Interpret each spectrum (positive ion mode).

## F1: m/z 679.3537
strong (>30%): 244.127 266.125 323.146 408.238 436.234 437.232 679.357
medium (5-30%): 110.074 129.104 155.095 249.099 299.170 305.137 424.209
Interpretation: Best ion formula, uncertain: C29H47N10O9+. Retention time: 2.2 min.
Structure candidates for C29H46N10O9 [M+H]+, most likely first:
39% CC(C)CC(NC(=O)CNC(=O)C(CCC(N)=O)NC(=O)C(N)Cc1cnc[nH]1)C(=O)N1CCCC1C(=O)NC(CCC(N)=O)C(=O)O
61% not listed
Assigned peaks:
249.099 = C11H13N4O3+
266.125 = C11H16N5O3+
679.357 = C29H47N10O9+ precursor

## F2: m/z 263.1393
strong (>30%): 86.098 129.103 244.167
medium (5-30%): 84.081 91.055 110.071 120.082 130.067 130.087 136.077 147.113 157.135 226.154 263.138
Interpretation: Best ion formula, uncertain: C14H19N2O3+. A better scan would help confirm this. Retention time: 2.3 min.

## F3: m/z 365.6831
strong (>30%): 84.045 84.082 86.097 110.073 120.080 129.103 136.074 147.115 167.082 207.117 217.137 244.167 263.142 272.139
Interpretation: Small ions: 129.103 C6H13N2O+, 120.080 C8H10N+, 86.097 C5H12N+, 84.082 C5H10N+, 84.045 C4H6NO+. Retention time: 2.4 min.

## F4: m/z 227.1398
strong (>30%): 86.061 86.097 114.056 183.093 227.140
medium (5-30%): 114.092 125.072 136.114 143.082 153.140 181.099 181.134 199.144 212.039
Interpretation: Composition C11H19N2O3+; not identified further. Retention time: 2.5 min.

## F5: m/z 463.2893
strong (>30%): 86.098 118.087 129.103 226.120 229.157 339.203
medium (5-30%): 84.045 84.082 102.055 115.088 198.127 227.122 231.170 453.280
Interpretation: Small ions: 118.087 C5H12NO2+, 102.055 C4H8NO2+, 84.082 C5H10N+, 84.045 C4H6NO+. Retention time: 2.6 min.

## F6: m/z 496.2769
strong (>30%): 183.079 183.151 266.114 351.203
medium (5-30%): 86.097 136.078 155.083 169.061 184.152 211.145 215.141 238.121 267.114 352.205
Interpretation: Ion C23H38N5O7+, likely [M+H]+ of C23H37N5O7; structure open. Likely class: Polypeptides. Retention time: 2.7 min.
Structure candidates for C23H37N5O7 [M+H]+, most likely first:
15% CCC(C)C(NC(=O)C1CCCN1C(=O)CNC(=O)C1CCC(=O)N1)C(=O)NC(C(=O)O)C(C)C (in silico)
4% CC(C)CC(NC(=O)C1CCCN1C(=O)CNC(=O)C1CCC(=O)N1)C(=O)NC(C(=O)O)C(C)C (in silico)
81% not listed
Assigned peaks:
169.061 = C7H9N2O3+
183.079 = C11H9N3+•
211.145 = C11H19N2O2+
266.114 = C12H16N3O4+
267.114 = C16H15N2O2+
351.203 = C17H27N4O4+

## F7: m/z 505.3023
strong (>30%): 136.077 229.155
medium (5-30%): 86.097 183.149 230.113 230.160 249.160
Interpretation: [M+H]+ of C26H40N4O6; a weak lead is CCC(C)C(NC(=O)C1CCCN1C(=O)C(NC(=O)C(N)Cc1ccc(O)cc1)C(C)CC)C(=O)O or something close to it. Retention time: 2.7 min.
Structure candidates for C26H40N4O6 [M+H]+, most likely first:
38% CCC(C)C(NC(=O)C1CCCN1C(=O)C(NC(=O)C(N)Cc1ccc(O)cc1)C(C)CC)C(=O)O
3% CCC(C)C(NC(=O)C1CCCN1C(=O)C(CC(C)C)NC(=O)C(N)Cc1ccc(O)cc1)C(=O)O (in silico)
3% CCC(C)C(NC(=O)C(N)Cc1ccc(O)cc1)C(=O)N1CCCC1C(=O)NC(CC(C)C)C(=O)O (in silico)
56% not listed
Assigned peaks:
86.097 = C5H12N+
136.077 = C8H10NO+
183.149 = C10H19N2O+
229.155 = C11H21N2O3+
230.113 = C9H16N3O4+
249.160 = C14H21N2O2+

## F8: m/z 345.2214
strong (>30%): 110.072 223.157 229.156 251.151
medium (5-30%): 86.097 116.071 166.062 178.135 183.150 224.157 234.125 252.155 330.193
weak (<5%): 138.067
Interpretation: Reads as magnesium adduct ion (MgC13H34N2O5Na+). Retention time: 2.7 min.

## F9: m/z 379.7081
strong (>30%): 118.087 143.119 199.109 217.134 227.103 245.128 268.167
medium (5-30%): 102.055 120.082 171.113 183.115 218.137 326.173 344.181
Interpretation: Small ions: 143.119 C7H15N2O+, 118.087 C5H12NO2+, 102.055 C4H8NO2+. Retention time: 2.8 min.

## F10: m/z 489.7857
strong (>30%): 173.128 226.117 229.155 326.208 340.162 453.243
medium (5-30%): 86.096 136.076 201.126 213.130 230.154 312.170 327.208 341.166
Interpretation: Small ions: 136.076 C8H10NO+, 86.096 C5H12N+. Retention time: 2.8 min.

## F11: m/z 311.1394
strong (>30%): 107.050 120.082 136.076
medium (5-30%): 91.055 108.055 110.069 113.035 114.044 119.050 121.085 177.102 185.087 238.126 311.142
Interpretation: Ion C18H19N2O3+, likely [M+H]+ of C18H18N2O3; structure open. Retention time: 2.8 min.
Structure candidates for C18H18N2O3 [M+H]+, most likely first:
22% cyclo(L-Tyr-Phe), O=C1NC(Cc2ccc(O)cc2)C(=O)NC1Cc1ccccc1
78% not listed
Assigned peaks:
91.055 = C7H7+
107.050 = C7H7O+
113.035 = C4H5N2O2+
136.076 = C8H10NO+
177.102 = C10H13N2O+
311.142 = C18H19N2O3+ precursor

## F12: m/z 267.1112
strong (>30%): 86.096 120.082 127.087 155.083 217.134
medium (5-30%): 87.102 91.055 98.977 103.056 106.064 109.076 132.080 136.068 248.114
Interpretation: Best ion formula, uncertain: C14H16N2NaO2+. Another ion of the same compound would help confirm this. Retention time: 2.8 min.
Assigned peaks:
86.096 = C5H12N+
91.055 = C7H7+
106.064 = C7H8N+
109.076 = C6H9N2+
120.082 = C8H10N+
127.087 = C6H11N2O+
132.080 = C9H10N+

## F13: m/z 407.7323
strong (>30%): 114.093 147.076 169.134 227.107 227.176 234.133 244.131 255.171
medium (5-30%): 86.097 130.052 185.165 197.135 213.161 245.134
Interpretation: Small ions: 169.134 C9H17N2O+, 147.076 C5H11N2O3+, 86.097 C5H12N+. Retention time: 2.8 min.

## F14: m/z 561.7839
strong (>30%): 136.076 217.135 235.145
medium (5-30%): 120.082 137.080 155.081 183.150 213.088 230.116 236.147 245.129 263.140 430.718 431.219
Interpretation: Small ions: 136.076 C8H10NO+. Retention time: 2.9 min.

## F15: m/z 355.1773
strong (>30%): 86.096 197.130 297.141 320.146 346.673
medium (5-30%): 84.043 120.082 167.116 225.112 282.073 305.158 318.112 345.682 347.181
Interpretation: Best ion formula, uncertain: C19H23N4O3+. A better scan would help confirm this. Retention time: 2.9 min.

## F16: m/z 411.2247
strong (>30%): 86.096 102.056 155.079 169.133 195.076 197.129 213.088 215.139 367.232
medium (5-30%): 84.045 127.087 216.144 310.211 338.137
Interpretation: Best ion formula, uncertain: C19H31N4O6+. A better scan would help confirm this. Retention time: 2.9 min.
Assigned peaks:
84.045 = C4H6NO+
86.096 = C5H12N+
102.056 = C4H8NO2+
127.087 = C6H11N2O+
169.133 = C9H17N2O+
195.076 = C9H11N2O3+
197.129 = C10H17N2O2+
213.088 = C12H11N3O+•
215.139 = C10H19N2O3+
310.211 = C16H28N3O3+
367.232 = C18H31N4O4+ loss of CO2

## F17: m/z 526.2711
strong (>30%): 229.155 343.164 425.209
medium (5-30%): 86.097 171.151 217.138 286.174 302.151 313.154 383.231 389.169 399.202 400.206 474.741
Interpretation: Small ions: 86.097 C5H12N+. Retention time: 3.0 min.

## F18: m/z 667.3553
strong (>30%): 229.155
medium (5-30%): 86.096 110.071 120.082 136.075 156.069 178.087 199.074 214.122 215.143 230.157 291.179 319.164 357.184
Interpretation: Small ions: 120.082 C8H10N+, 110.071 C5H8N3+, 86.096 C5H12N+. Retention time: 3.0 min.

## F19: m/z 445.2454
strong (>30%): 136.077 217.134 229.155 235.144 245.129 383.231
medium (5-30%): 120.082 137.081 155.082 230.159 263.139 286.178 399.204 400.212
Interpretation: Mass differences fit C2H6O to 399.204. Small ions: 136.077 C8H10NO+. Retention time: 3.1 min.

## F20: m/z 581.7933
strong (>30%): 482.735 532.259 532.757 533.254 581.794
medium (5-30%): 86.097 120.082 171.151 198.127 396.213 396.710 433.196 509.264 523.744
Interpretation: Small ions: 86.097 C5H12N+. Retention time: 3.1 min.

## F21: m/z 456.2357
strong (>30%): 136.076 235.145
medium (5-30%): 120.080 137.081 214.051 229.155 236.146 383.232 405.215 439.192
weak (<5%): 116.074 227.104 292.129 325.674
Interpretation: Small ions: 136.076 C8H10NO+, 120.080 C8H10N+. Retention time: 3.1 min.

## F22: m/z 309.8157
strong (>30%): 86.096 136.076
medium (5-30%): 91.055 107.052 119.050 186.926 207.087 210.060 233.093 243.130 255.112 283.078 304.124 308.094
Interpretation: Small ions: 86.096 C5H12N+. Retention time: 3.1 min.

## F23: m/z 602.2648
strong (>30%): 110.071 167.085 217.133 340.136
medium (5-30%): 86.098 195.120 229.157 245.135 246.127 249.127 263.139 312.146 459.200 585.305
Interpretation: Ion C29H40N5O7S+, likely [M+H]+ of C29H39N5O7S; structure open. A better scan would help confirm this. Retention time: 3.2 min.
Structure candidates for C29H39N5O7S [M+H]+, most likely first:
18% CSCCC(NC(=O)C1CCC(=O)N1)C(=O)N1CCCC1C(=O)NC(Cc1ccccc1)C(=O)N1CCCC1C(=O)O (in silico)
82% not listed
Assigned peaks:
110.071 = C5H8N3+
195.120 = C12H19S+
217.133 = C13H17N2O+
245.135 = C16H21S+
263.139 = C14H19N2O3+
340.136 = C20H22NO2S+

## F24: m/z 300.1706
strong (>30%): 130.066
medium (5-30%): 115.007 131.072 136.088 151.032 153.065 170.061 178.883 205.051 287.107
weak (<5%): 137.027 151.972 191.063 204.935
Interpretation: Best ion formula, uncertain: C17H22N3O2+. Retention time: 3.2 min.
Assigned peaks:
130.066 = C9H8N+

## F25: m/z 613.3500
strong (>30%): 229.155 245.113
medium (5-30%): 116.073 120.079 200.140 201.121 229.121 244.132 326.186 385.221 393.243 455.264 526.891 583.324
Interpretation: Unassigned. Retention time: 3.2 min.

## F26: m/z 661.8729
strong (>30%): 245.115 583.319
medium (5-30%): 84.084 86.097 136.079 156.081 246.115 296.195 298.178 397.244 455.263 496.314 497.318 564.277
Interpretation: Small ions: 156.081 C11H10N+, 86.097 C5H12N+. Retention time: 3.2 min.

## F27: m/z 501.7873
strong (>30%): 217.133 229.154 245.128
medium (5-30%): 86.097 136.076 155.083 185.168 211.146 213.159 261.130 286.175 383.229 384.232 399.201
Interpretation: Small ions: 136.076 C8H10NO+, 86.097 C5H12N+. Retention time: 3.3 min.

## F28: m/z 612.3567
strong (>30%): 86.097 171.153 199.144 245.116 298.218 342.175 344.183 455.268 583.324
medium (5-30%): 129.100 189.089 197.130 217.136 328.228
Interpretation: Small ions: 86.097 C5H12N+. Retention time: 3.3 min.

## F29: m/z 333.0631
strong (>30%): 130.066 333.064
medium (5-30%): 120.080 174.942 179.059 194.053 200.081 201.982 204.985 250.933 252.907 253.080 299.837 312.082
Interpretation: Best ion formula, uncertain: C17H14KN2O3+. Another ion of the same compound would help confirm this. Retention time: 3.4 min.
Assigned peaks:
120.080 = C8H10N+
130.066 = C9H8N+
179.059 = C12H7N2+
333.064 = C17H14KN2O3+ precursor

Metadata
Instrument: maXis
Run details: extract: methanol; medium: reinforced clostridial medium with bile salts; method: polar C18 reverse phase, positive ESI, maXis Q-ToF; run type: medium control; time: 72 h anaerobic incubation; strain: Parabacteroides goldsteinii CC87F
Data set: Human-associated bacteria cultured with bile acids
